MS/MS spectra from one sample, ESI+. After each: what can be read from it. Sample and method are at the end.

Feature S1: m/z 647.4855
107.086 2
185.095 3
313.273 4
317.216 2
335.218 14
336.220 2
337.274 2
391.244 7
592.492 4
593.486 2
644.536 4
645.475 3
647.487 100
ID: Likely formula C37H68O7 ([M+Na]+, ion C37H68NaO7+). Confidence 0.83. Elutes at 10.4 min.
Peaks:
107.086 = C8H11+
313.273 = C19H37O3+
335.218 = C18H32NaO4+
337.274 = C21H37O3+
391.244 = C21H36NaO5+
647.487 = C37H68NaO7+ precursor

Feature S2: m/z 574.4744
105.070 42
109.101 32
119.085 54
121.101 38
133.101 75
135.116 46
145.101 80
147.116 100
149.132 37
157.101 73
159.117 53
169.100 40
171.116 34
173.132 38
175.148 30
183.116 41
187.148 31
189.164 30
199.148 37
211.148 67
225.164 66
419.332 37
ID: Fragments with one fitting formula: 173.132 C13H17+, 171.116 C13H15+, 169.100 C13H13+, 159.117 C12H15+, 157.101 C12H13+, 149.132 C11H17+, 147.116 C11H15+, 145.101 C11H13+, 135.116 C10H15+, 133.101 C10H13+, 121.101 C9H13+, 119.085 C9H11+, 109.101 C8H13+, 105.070 C8H9+. Formula candidates: C36H65NO2P+, score 0.13. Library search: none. Elutes at 10.5 min.

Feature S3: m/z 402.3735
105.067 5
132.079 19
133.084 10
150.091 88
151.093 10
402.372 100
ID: Formula candidates: C27H48NO+, score 0.51. Top candidate: [M+H]+ of C27H47NO. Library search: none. Elutes at 10.5 min.

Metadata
Source given for the study: food metagenome
MS platform: maXis
Material: Carrot_juice
Method: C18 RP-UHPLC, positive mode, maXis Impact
Extract: ethanol
Project: GFOP - Food - Plate8 normalLQ
Accession: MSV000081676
